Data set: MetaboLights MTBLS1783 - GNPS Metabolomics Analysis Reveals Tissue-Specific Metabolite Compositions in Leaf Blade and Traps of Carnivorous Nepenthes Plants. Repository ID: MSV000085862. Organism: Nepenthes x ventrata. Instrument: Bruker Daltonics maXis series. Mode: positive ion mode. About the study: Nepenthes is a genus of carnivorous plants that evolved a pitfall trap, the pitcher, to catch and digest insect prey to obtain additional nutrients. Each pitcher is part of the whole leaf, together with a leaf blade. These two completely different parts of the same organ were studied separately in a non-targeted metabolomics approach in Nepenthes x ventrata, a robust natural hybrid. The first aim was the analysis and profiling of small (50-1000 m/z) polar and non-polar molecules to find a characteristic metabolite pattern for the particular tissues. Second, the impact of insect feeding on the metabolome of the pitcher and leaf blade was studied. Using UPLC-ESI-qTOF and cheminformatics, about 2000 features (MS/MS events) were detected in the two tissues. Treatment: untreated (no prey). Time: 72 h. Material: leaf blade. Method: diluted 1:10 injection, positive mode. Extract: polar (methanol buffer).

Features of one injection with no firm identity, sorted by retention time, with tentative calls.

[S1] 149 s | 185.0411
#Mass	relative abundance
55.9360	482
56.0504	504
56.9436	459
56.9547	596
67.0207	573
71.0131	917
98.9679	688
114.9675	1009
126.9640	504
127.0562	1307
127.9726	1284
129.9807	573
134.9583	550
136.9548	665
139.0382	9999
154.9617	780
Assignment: Small ions: 71.0131 C3H3O2+.

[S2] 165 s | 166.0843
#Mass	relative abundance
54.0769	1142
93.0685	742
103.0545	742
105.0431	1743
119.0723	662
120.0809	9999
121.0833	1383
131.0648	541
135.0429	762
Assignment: Formula candidates: C9H12NO2+ (score 0.63, explains 53%). Top candidate: [M+H]+ of C9H11NO2. If C9H12NO2+: fragments: 135.0429 C8H7O2+, 120.0809 C8H10N+, 103.0545 C8H7+.

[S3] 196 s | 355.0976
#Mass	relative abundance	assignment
46.0640	668
116.9711	684
169.0468	584	C6H10NaO4+
185.0452	367	C8H9O5+
192.0401	3322
193.0458	1620
252.9486	518
309.0617	668
324.0824	568	C13H17NaO8+•
337.8298	835
355.0991	9999	precursor
Assignment: Tentatively Leonuriside A, COc1cc(O)cc(OC)c1OC1OC(CO)C(O)C(O)C1O or a related isomer (C14H20O9, [M+Na]+). Likely class: Organooxygen compounds.
Chance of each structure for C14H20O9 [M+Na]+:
Leonuriside A, COc1cc(O)cc(OC)c1OC1OC(CO)C(O)C(O)C1O: 0.31
Koaburaside, COc1cc(OC2OC(CO)C(O)C(O)C2O)cc(OC)c1O: 0.16
other: 0.53

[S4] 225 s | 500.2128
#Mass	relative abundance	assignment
55.0544	1297	C4H7+
83.0485	967	C5H7O+
94.0395	1018
137.0589	9999	C8H9O2+
181.0801	1297
247.0212	509
273.1085	1323
303.1216	1374	C17H19O5+
479.0067	662
Assignment: Ion C23H34NO11+, likely [M+NH4]+ of C23H30O11; structure open. A better scan would help confirm this.
Chance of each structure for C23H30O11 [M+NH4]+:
Hovetrichoside A, COc1cc(C(CO)C(OC2OC(CO)C(O)C(O)C2O)c2ccc(O)c(OC)c2)ccc1O: 0.10
COc1cc(C(CO)C(O)c2ccc(OC3OC(CO)C(O)C(O)C3O)c(OC)c2)ccc1O: 0.10
other: 0.80

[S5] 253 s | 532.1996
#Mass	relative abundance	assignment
85.0282	1200	C4H5O2+
127.0506	694
145.0474	1614
146.0489	713
191.0706	9999	C11H11O3+
203.0656	619
216.0690	413
219.0134	431	C7H7O8+
225.0408	563	C10H9O6+
231.0590	600
233.0785	469
257.0840	563
258.0886	563
299.0889	638
319.8771	413
323.8462	469
353.1205	1688	C17H21O8+
Assignment: Ion C23H34NO13+, likely [M+NH4]+ of C23H30O13; structure open.

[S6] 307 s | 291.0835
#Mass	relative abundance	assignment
66.0431	864
78.0397	1011
97.0261	937
111.0429	827	C6H7O2+
119.0475	882
123.0433	9999	C7H7O2+
124.0487	882
127.0382	882	C6H7O3+
131.0478	901	C9H7O+
139.0384	7001	C7H7O3+
140.0426	1177
141.0434	827
147.0402	992
156.0522	992
163.0404	1341
165.0546	1802	C9H9O3+
181.0509	1011
189.0567	864
Assignment: Tentatively epicatechin, Oc1cc(O)c2c(c1)OC(c1ccc(O)c(O)c1)C(O)C2 (C15H14O6, [M+H]+). Likely class: Flavonoids.
Chance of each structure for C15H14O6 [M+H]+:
epicatechin, Oc1cc(O)c2c(c1)OC(c1ccc(O)c(O)c1)C(O)C2: 0.58
other: 0.42

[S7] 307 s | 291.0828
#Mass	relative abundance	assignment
89.0375	886	C7H5+
94.0841	1068
110.0339	1477
112.0512	841
118.0354	1091
121.0986	1000
123.0437	9999	C7H7O2+
131.0516	1000
131.9536	864
135.0429	2932	C8H7O2+
139.0396	8886	C7H7O3+
147.0432	2046	C9H7O2+
152.0700	1091
165.0534	1068	C9H9O3+
178.0636	1250	C10H10O3+•
189.0819	909
207.0657	3591	C11H11O4+ loss of C4H4O2
259.0609	909	C14H11O5+ loss of CH4O
Assignment: Tentatively epicatechin, Oc1cc(O)c2c(c1)OC(c1ccc(O)c(O)c1)C(O)C2 (C15H14O6, [M+H]+). A better scan would help confirm this.
Chance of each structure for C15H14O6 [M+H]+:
epicatechin, Oc1cc(O)c2c(c1)OC(c1ccc(O)c(O)c1)C(O)C2: 0.53
other: 0.47

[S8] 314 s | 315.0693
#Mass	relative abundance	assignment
57.0338	544	C3H5O+
69.0326	591	C4H5O+
70.0283	855
71.0157	591
71.0505	482
85.0271	809	C4H5O2+
97.0299	576
99.0434	653	C5H7O2+
100.1127	669
107.0109	1276
109.0297	1601
127.0394	809	C6H7O3+
153.0180	9999	C7H5O4+
154.0185	653
155.1086	669
163.0406	591
174.0891	451
225.0374	700	C10H9O6+ loss of C3H6O3
Assignment: Tentative composition C13H15O9+.
